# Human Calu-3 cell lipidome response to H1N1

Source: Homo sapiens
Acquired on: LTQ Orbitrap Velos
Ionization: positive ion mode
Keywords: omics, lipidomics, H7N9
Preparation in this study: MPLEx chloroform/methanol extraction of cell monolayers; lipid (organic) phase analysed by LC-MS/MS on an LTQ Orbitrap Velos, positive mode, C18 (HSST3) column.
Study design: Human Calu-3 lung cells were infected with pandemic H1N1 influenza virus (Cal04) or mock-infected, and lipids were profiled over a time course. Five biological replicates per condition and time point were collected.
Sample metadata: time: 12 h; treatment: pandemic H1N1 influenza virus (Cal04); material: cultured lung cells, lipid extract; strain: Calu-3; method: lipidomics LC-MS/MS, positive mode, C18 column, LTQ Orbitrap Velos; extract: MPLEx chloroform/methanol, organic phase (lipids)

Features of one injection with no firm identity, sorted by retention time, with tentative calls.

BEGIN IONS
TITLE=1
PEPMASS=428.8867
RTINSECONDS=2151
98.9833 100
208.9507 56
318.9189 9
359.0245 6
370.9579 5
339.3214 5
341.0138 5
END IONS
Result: Ion formula C9H16Cl6O4P+; adduct and structure open.

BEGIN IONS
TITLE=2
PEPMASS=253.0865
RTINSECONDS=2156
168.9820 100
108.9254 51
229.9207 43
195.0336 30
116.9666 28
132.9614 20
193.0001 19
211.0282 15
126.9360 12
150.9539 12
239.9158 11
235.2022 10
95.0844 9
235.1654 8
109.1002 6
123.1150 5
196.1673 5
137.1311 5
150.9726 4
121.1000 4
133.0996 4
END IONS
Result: By mass alone: 109.1002 C8H13+, 95.0844 C7H11+. No formula scored well. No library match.

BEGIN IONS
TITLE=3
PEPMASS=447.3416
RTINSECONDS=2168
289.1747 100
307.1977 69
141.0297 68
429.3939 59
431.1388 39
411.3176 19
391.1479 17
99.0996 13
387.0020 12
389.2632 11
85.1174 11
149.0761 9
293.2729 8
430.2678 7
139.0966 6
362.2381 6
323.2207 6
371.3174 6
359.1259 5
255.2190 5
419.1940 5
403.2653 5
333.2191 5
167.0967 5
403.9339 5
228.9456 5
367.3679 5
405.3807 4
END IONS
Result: Tentative composition C28H47O4+. This scan alone may not settle the call. Some main peaks are unassigned, so the spectrum may be mixed.

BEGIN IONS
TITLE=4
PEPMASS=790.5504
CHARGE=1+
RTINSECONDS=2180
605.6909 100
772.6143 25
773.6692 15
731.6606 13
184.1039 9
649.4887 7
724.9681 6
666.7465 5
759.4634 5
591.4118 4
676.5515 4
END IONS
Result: Tentative composition C42H81NO10P+. This scan alone may not settle the call. Some main peaks are unassigned, so the spectrum may be mixed.

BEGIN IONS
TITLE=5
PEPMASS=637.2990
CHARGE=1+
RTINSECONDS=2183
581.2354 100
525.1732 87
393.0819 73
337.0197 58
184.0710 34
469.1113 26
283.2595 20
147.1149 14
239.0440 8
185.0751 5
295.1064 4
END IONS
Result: Neutral losses: C4H8 to 581.2354. By mass alone: 147.1149 C11H15+. No formula scored well. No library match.

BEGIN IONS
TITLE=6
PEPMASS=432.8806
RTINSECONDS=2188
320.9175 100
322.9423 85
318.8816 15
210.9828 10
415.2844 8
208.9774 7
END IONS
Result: Likely inorganic or metal-containing ion.

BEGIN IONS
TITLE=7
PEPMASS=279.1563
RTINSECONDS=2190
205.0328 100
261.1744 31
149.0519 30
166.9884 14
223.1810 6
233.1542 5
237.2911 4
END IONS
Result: Ion formula C16H23O4+; adduct and structure open. This scan alone may not settle the call. Some main peaks are unassigned, so the spectrum may be mixed.

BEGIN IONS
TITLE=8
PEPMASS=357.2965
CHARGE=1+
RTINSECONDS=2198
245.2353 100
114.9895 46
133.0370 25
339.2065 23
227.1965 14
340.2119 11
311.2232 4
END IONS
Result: Ion formula C21H41O4+; adduct and structure open. This scan alone may not settle the call. Some main peaks are unassigned, so the spectrum may be mixed.

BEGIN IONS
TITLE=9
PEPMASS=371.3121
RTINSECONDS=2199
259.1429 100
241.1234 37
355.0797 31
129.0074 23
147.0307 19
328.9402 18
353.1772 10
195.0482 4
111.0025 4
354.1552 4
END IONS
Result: Ion formula C22H43O4+; adduct and structure open. This scan alone may not settle the call. Some main peaks are unassigned, so the spectrum may be mixed.

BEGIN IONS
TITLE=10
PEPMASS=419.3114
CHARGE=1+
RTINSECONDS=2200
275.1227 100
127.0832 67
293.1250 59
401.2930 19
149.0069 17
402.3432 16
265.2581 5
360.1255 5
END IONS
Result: Ion formula C26H43O4+; adduct and structure open. This scan alone may not settle the call. Some main peaks are unassigned, so the spectrum may be mixed.

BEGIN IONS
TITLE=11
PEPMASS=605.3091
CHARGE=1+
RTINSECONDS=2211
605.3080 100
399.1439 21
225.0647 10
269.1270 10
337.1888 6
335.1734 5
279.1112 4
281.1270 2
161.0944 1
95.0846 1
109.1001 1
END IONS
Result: Ion C33H51O6P2+, likely [M+H]+ of C33H50O6P2; structure open. Class: Benzene and substituted derivatives.
Structure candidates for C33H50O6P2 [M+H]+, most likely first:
  0.30 Bis (2,4-di-tert-butylphenyl) pentaerythritol diphosphite, CC(C)(C)c1ccc(OP2OCC3(CO2)COP(Oc2ccc(C(C)(C)C)cc2C(C)(C)C)OC3)c(C(C)(C)C)c1
  0.04 CC(C)Cc1ccc(OP2OCC3(CO2)COP(Oc2ccc(C(C)(C)C)cc2C(C)(C)C)OC3)c(C(C)(C)C)c1
  0.66 none of these
Peaks:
  605.3080 = C33H51O6P2+ (precursor)
  399.1439 = C19H29O5P2+
  337.1888 = C19H30O3P+
  335.1734 = C19H28O3P+
  281.1270 = C15H22O3P+
  279.1112 = C15H20O3P+
  269.1270 = C14H22O3P+
  225.0647 = C11H14O3P+
  161.0944 = C11H13O+
  109.1001 = C8H13+
  95.0846 = C7H11+

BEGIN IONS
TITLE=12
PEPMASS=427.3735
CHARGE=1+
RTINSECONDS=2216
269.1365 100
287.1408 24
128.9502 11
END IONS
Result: Ion formula C26H51O4+; adduct and structure open. This scan alone may not settle the call. Some main peaks are unassigned, so the spectrum may be mixed.

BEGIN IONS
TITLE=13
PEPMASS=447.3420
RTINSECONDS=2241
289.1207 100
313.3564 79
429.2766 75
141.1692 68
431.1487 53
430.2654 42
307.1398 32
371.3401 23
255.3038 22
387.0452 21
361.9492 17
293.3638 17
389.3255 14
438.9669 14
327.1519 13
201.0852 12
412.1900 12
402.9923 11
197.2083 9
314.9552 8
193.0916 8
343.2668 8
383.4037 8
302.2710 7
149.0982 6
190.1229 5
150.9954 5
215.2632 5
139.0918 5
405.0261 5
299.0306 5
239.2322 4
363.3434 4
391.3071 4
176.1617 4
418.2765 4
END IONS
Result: Ion formula C28H47O4+; adduct and structure open. This scan alone may not settle the call. Some main peaks are unassigned, so the spectrum may be mixed.

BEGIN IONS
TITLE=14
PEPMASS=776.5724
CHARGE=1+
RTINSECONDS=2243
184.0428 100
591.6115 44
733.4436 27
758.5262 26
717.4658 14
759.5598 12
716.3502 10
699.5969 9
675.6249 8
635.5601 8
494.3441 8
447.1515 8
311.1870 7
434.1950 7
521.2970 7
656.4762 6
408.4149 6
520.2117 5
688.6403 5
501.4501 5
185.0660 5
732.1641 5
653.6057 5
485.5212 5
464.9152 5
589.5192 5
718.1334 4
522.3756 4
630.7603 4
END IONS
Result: Tentative composition C42H83NO9P+. Another ion of the same compound would help confirm this.

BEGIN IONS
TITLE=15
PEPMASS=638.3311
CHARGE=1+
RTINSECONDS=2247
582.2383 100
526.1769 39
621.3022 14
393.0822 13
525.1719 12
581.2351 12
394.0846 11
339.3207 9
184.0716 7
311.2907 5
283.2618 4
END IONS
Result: Tentative composition C33H54NO7P2+. Another ion of the same compound would help confirm this. Some main peaks are unassigned, so the spectrum may be mixed.

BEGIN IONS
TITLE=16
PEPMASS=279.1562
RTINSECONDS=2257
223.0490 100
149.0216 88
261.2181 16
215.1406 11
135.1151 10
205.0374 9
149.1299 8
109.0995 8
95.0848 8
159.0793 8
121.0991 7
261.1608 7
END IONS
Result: Ion C16H23O4+, likely [M+H]+ of C16H22O4; structure open.
